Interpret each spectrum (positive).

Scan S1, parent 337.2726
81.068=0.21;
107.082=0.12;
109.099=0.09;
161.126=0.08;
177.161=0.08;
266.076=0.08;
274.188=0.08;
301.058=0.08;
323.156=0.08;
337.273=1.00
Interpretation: Composition C21H37O3+; not identified further. A better scan would help confirm this. RT 8.0 min.

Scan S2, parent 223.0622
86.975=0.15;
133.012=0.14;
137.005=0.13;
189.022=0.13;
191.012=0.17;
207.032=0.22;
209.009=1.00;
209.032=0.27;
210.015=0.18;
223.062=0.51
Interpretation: Reads as siloxane background ion. A better scan would help confirm this. Confidence 0.93. RT 8.0 min.

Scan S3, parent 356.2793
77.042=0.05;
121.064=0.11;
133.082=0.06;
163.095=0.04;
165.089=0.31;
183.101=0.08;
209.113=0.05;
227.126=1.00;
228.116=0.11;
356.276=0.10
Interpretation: Tentative composition C20H38NO4+. A better scan would help confirm this. Confidence 0.88. RT 7.5 min.
Peaks:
- 121.064 C8H9O+
- 183.101 C10H15O3+
- 227.126 C12H19O4+
- 356.276 precursor

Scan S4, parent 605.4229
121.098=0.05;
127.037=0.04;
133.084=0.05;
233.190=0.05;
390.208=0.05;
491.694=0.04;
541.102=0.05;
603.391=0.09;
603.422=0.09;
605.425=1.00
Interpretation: Tentative composition C30H62NaO10+. A better scan would help confirm this. RT 7.6 min.

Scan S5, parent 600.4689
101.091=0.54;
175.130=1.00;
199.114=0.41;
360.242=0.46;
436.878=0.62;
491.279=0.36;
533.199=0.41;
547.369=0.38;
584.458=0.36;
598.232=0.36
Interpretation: Tentative composition C30H66NO10+. A better scan would help confirm this. Much of the strong signal is not assigned to this ion. RT 7.7 min.

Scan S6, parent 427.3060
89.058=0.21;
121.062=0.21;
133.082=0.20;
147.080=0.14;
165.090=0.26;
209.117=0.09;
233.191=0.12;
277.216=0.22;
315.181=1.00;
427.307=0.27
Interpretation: [M+H]+ of C24H42O6, probably CC(C)(C)CC(C)(C)c1ccc(OCCOCCOCCOCCOCCO)cc1. Class: Benzene and substituted derivatives. Confidence 0.71. RT 7.5 min.
Chance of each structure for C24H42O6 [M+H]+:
- CC(C)(C)CC(C)(C)c1ccc(OCCOCCOCCOCCOCCO)cc1 (0.71)
- something else (0.29)
Peaks:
- 147.080 C10H11O+
- 165.090 C10H13O2+
- 209.117 C12H17O3+
- 233.191 C16H25O+ (*CCOc1ccc(C(C)(C)CC(C)(C)C)cc1)
- 277.216 C18H29O2+ (*CCOCCOc1ccc(C(C)(C)CC(C)(C)C)cc1)
- 315.181 C16H27O6+ (*c1ccc(OCCOCCOCCOCCOCCO)cc1)
- 427.307 precursor

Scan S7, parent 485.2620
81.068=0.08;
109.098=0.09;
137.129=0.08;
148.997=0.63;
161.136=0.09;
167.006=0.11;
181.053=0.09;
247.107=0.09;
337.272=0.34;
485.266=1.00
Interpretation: [M+Na]+ of C23H43O7P; a weak lead is CCCCCC=CCC=CCCCCCCCC(=O)OCC(O)COP(=O)(O)OCC or something close to it. Class: Glycerophospholipids. Confidence 0.68. RT 7.9 min.
Chance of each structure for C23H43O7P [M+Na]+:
- CCCCCC=CCC=CCCCCCCCC(=O)OCC(O)COP(=O)(O)OCC (0.68)
- something else (0.32)
Peaks:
- 148.997 C2H7NaO4P+
- 167.006 C2H9NaO5P+
- 485.266 precursor

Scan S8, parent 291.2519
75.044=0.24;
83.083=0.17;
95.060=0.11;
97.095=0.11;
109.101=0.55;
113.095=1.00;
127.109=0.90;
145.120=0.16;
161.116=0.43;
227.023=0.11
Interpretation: [M+H]+ of C16H34O4; best candidate, uncertain: Luperox 101, CC(C)(C)OOC(C)(C)CCC(C)(C)OOC(C)(C)C. A better scan would help confirm this. Confidence 0.55. RT 7.8 min.
Chance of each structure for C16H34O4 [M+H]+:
- Luperox 101, CC(C)(C)OOC(C)(C)CCC(C)(C)OOC(C)(C)C (0.55)
- something else (0.45)
Peaks:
- 75.044 C3H7O2+
- 109.101 C8H13+
- 113.095 C7H13O+
- 161.116 C8H17O3+

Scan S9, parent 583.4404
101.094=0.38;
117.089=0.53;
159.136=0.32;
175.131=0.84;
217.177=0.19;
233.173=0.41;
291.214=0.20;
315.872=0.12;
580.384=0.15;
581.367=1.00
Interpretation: Tentative composition C30H63O10+. RT 7.7 min.

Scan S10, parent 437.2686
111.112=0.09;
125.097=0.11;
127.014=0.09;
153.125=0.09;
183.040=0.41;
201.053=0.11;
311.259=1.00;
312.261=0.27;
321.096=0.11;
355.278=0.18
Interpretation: Ion C21H42O7P+, likely [M+H]+ of C21H41O7P; structure open. Class: Glycerophospholipids. A better scan would help confirm this. Confidence 0.88. RT 8.0 min.
Chance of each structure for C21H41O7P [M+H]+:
- CCCCCCC=CCCCCCCCC(=O)OCC(O)COP(=O)(O)OCC (in silico) (0.15)
- something else (0.85)
Peaks:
- 127.014 C2H8O4P+
- 183.040 C5H12O5P+
- 311.259 C19H35O3+

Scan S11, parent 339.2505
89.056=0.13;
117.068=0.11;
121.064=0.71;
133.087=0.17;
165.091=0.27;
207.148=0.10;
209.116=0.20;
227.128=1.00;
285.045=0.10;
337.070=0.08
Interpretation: Tentative composition C20H35O4+. This ion alone may not settle the call. Confidence 0.67. RT 7.5 min.
Peaks:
- 121.064 C8H9O+
- 165.091 C10H13O2+
- 209.116 C12H17O3+
- 227.128 C12H19O4+

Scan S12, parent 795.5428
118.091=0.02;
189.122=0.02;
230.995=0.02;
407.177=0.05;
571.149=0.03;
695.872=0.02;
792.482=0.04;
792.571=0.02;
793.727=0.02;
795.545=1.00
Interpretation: Tentative composition C39H80NaO14+. This ion alone may not settle the call. RT 7.3 min.

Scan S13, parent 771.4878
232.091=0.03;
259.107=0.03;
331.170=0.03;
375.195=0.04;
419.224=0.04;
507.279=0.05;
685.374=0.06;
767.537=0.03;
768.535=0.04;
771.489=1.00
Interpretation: Tentative composition C39H72NaO13+. This ion alone may not settle the call. Confidence 0.68. RT 8.1 min.
Peaks:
- 685.374 C33H58NaO13+ (loss of C6H14)
- 771.489 precursor

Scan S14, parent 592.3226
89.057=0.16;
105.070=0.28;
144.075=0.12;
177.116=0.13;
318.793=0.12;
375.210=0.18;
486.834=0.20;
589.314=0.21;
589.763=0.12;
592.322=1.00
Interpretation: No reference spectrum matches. No confident formula. Fragments with one fitting formula: 144.075 C5H10N3O2+, 105.070 C8H9+. RT 7.8 min.

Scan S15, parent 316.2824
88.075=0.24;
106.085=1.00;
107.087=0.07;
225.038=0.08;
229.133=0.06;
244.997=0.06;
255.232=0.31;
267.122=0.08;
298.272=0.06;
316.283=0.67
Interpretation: Ion C18H38NO3+, likely [M+H]+ of C18H37NO3; structure open. RT 7.3 min.

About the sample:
Organism or sample type: Citrus sinensis
Instrument: maXis 4G
Study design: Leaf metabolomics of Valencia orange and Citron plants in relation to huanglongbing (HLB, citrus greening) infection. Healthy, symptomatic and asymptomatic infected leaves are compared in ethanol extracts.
Extract: ethanol
Strain: Valencia orange
Material: leaf
Dataset: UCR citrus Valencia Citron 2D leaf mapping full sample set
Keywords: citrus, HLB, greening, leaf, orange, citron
